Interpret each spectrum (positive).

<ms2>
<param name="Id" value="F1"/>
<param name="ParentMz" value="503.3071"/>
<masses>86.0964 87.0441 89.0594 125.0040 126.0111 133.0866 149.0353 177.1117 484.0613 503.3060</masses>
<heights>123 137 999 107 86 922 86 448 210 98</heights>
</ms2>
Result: Small ions: 133.0866 C6H13O3+, 89.0594 C4H9O2+, 87.0441 C4H7O2+, 86.0964 C5H12N+. Possible markers: 133.0866 (polyethylene glycol unit), 89.0594 (polyethylene glycol unit). Observed at 2.8 min.

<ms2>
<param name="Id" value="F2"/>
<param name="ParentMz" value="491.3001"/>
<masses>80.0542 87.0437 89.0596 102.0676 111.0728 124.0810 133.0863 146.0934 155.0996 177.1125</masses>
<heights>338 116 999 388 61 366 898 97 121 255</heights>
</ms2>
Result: Small ions: 133.0863 C6H13O3+, 89.0596 C4H9O2+, 87.0437 C4H7O2+. Possible markers: 133.0863 (polyethylene glycol unit), 89.0596 (polyethylene glycol unit). Observed at 3.1 min.

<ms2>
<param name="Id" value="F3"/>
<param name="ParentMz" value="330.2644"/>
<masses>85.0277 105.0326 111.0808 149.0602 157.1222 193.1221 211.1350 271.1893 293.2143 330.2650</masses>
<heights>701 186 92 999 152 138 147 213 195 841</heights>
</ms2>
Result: Tentative composition C18H36NO4+. Class: Fatty Acyls. Confidence 0.90. Observed at 3.7 min.
Assigned peaks: m/z 85.0277 C4H5O2+; m/z 111.0808 C7H11O+; m/z 149.0602 C9H9O2+; m/z 157.1222 C9H17O2+; m/z 330.2650 C18H36NO4+ (precursor)

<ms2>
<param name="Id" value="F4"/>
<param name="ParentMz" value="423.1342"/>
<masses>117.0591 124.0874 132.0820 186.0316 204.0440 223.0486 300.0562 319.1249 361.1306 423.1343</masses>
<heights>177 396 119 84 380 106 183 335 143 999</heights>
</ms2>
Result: Likely formula C18H22N4O6S ([M+H]+, ion C18H23N4O6S+). Confidence 0.88. Observed at 2.9 min.
Assigned peaks: m/z 124.0874 C6H10N3+; m/z 132.0820 C9H10N+; m/z 223.0486 C10H9NO5+•; m/z 300.0562 C15H12N2O3S+•; m/z 319.1249 C17H21NO3S+•; m/z 423.1343 C18H23N4O6S+ (precursor)

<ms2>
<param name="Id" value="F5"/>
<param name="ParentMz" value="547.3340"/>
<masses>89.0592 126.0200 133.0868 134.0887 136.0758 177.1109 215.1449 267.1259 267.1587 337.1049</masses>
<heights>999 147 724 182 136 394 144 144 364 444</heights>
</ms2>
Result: Likely dodecaethylene glycol, OCCOCCOCCOCCOCCOCCOCCOCCOCCOCCOCCOCCO (C24H50O13, [M+H]+). Observed at 2.8 min.

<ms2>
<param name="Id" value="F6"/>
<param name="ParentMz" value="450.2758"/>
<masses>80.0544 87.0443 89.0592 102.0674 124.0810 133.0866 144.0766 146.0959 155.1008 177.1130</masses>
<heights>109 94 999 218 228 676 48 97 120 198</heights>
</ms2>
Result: Small ions: 133.0866 C6H13O3+, 87.0443 C4H7O2+. Possible markers: 133.0866 (polyethylene glycol unit). Observed at 3.0 min.

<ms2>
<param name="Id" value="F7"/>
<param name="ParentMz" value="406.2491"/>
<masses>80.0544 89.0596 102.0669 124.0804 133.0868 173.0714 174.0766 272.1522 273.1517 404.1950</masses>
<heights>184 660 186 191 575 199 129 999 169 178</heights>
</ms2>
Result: Small ions: 174.0766 C7H12NO4+, 89.0596 C4H9O2+. Possible markers: 89.0596 (polyethylene glycol unit). Observed at 2.9 min.

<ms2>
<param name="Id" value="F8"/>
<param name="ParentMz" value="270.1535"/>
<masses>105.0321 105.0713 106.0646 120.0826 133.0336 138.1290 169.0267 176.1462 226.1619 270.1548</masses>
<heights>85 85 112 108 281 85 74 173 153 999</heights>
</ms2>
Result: Not annotated. Observed at 4.9 min.

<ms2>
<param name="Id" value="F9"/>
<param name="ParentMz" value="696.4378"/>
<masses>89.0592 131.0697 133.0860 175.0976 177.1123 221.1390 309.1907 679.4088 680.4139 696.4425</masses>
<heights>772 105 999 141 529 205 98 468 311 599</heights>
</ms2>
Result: Likely HO-PEG15-OH, OCCOCCOCCOCCOCCOCCOCCOCCOCCOCCOCCOCCOCCOCCOCCO (C30H62O16, [M+NH4]+). Class: Organooxygen compounds. Confidence 0.73. Observed at 2.9 min.
Assigned peaks: m/z 89.0592 C4H9O2+; m/z 131.0697 C6H11O3+; m/z 133.0860 C6H13O3+; m/z 175.0976 C8H15O4+; m/z 177.1123 C8H17O4+; m/z 221.1390 C10H21O5+; m/z 309.1907 C14H29O7+; m/z 696.4425 C30H66NO16+ (precursor)
Structure candidates for C30H62O16 [M+NH4]+, most likely first: HO-PEG15-OH, OCCOCCOCCOCCOCCOCCOCCOCCOCCOCCOCCOCCOCCOCCOCCO (0.73); not listed (0.27)

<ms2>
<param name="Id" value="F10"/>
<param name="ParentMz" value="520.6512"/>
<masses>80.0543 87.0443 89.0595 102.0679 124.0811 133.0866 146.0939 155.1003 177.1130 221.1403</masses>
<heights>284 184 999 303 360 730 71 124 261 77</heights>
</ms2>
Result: Small ions: 133.0866 C6H13O3+, 89.0595 C4H9O2+, 87.0443 C4H7O2+. Possible markers: 133.0866 (polyethylene glycol unit), 89.0595 (polyethylene glycol unit). Observed at 3.2 min.

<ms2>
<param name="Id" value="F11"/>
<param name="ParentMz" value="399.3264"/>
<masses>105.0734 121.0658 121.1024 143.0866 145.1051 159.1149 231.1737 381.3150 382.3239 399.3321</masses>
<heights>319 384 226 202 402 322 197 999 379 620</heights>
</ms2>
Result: Precursor loses H2O to 381.3150. Observed at 4.0 min.

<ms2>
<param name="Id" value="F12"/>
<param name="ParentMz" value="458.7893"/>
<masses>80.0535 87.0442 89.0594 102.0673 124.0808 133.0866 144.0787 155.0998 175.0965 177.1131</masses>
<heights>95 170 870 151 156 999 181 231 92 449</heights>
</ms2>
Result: Small ions: 133.0866 C6H13O3+, 89.0594 C4H9O2+, 87.0442 C4H7O2+. Possible markers: 133.0866 (polyethylene glycol unit), 89.0594 (polyethylene glycol unit). Observed at 3.0 min.

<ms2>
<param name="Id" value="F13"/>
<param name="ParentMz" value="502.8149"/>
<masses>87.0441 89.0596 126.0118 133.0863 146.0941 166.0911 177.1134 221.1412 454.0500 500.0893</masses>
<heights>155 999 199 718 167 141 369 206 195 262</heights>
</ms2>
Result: Small ions: 133.0863 C6H13O3+, 89.0596 C4H9O2+, 87.0441 C4H7O2+. Possible markers: 133.0863 (polyethylene glycol unit), 89.0596 (polyethylene glycol unit). Observed at 3.0 min.

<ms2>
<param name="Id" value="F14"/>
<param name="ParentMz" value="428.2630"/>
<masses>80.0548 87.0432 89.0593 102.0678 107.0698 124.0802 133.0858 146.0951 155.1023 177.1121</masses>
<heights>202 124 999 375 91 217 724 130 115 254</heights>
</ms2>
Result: Small ions: 133.0858 C6H13O3+, 89.0593 C4H9O2+. Possible markers: 133.0858 (polyethylene glycol unit), 89.0593 (polyethylene glycol unit). Observed at 3.0 min.

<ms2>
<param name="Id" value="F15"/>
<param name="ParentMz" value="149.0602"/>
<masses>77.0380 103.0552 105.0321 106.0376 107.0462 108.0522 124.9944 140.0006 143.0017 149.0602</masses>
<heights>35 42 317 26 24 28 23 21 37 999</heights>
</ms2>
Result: Likely formula C9H8O2 ([M+H]+, ion C9H9O2+). Observed at 2.8 min.

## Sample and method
Organism: Homo sapiens
Acquired on: maXis
Material: stool
Extract: 90% ethanol
Clinical group: rotavirus vaccine responder
Cesarean delivery: No
Treatment: antibiotic use: <1 month
Dataset: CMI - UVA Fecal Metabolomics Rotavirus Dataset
